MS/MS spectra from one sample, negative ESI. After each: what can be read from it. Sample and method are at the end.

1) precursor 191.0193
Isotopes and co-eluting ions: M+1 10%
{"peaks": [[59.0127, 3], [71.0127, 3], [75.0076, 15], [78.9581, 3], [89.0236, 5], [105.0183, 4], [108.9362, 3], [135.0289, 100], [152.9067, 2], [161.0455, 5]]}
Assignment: Ion formula C6H7O7-; adduct and structure open. This scan alone may not settle the call. It comes off at 6.7 min. CE 35.

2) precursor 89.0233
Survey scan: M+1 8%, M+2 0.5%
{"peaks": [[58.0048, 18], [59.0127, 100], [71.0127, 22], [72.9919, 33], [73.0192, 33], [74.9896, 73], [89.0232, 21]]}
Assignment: Mass differences fit H2O to 71.0127, CH2O to 59.0127. Formula: undetermined. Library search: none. It comes off at 4.8 min. CE 35.

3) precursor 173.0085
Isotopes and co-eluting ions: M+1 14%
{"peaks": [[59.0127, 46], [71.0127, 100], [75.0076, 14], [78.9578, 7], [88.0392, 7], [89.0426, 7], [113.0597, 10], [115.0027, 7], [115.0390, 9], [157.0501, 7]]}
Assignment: Best ion formula, uncertain: C6H5O6-. This scan alone may not settle the call. It comes off at 8.0 min. CE 35.

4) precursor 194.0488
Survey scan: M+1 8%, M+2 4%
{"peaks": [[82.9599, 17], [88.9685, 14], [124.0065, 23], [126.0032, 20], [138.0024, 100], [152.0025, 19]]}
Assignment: Mass differences fit C3H6 to 152.0025. Tentative formulas, best first: C6H12NO4S- 0.70. If right, neutral C6H13NO4S, [M-H]-. If C6H12NO4S-: assigned ions: 152.0025 C3H6NO4S-, 126.0032 C5H4NOS-. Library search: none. It comes off at 3.7 min. CE 35.

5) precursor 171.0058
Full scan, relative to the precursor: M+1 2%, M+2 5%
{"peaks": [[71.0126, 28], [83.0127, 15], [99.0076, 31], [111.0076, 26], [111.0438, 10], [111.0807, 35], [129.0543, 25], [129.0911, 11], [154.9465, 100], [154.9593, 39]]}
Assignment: Ion formula C3H8O6P-; adduct and structure open. This scan alone may not settle the call. Much of the strong signal is not assigned to this ion. It comes off at 7.1 min. CE 35.

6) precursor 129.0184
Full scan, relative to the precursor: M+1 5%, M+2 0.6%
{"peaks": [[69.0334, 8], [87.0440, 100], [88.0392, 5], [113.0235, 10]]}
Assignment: Best ion formula, uncertain: C5H5O4-. Much of the strong signal is not assigned to this ion. It comes off at 8.5 min. CE 35.

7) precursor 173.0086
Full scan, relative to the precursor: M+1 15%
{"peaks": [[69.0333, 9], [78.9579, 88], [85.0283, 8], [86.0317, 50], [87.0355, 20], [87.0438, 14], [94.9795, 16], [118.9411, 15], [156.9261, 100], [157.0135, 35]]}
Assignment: Ion formula C6H5O6-; adduct and structure open. This scan alone may not settle the call. Much of the strong signal is not assigned to this ion. It comes off at 10.8 min. CE 35.

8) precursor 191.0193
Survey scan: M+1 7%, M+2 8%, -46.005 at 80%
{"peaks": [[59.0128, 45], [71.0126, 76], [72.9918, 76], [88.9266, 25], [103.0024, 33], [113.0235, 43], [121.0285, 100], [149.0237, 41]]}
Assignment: Ion formula C6H7O7-; adduct and structure open. This scan alone may not settle the call. It comes off at 7.6 min. CE 35.

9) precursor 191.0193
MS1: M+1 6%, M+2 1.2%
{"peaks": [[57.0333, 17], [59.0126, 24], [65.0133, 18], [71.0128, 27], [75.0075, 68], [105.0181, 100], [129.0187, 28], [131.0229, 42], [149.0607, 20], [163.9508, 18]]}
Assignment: Best ion formula, uncertain: C6H7O7-. This scan alone may not settle the call. It comes off at 5.8 min. CE 35.

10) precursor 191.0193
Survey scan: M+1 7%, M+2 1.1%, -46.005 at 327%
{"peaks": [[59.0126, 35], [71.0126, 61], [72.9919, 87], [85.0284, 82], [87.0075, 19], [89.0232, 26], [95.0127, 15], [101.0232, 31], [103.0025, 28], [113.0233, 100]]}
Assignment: Best ion formula, uncertain: C6H7O7-. It comes off at 9.0 min. CE 35.

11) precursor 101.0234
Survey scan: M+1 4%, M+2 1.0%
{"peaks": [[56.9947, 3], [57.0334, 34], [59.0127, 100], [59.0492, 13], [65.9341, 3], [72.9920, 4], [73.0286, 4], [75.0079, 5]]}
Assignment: Mass differences fit C2H2O to 59.0127, CO2 to 57.0334. Formula: undetermined. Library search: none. It comes off at 6.5 min. CE 35.

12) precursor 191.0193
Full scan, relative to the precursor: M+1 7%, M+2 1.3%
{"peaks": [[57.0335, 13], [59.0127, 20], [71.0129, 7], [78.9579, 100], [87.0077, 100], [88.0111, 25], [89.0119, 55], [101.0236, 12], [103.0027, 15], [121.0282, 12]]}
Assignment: Ion C6H7O7-, likely [M-H]- of C6H8O7; structure open. Much of the strong signal is not assigned to this ion. It comes off at 8.6 min. CE 35.

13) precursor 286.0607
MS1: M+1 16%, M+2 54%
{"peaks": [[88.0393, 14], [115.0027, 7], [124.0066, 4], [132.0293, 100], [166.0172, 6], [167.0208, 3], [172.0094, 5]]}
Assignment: Best ion formula, uncertain: C8H16NO8S-. This scan alone may not settle the call. It comes off at 8.4 min. CE 35.

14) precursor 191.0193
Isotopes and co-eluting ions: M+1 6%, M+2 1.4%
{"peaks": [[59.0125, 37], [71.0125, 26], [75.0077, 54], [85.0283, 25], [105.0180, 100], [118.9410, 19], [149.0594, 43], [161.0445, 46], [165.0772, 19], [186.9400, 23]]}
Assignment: Ion formula C6H7O7-; adduct and structure open. This scan alone may not settle the call. It comes off at 6.2 min. CE 35.

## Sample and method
Sample origin: Mus musculus
Mass spectrometer: Thermo Q Exactive Orbitrap
Preparation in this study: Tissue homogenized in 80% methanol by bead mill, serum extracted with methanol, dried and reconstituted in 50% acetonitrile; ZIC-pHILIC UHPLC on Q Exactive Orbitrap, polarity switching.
Run details: genotype: Akita diabetic dam; material: fetal heart; health: diabetic pregnancy (hyperglycemic); treatment: 13C-glucose infusion of dam for 3 hours; time: embryonic day 10
Data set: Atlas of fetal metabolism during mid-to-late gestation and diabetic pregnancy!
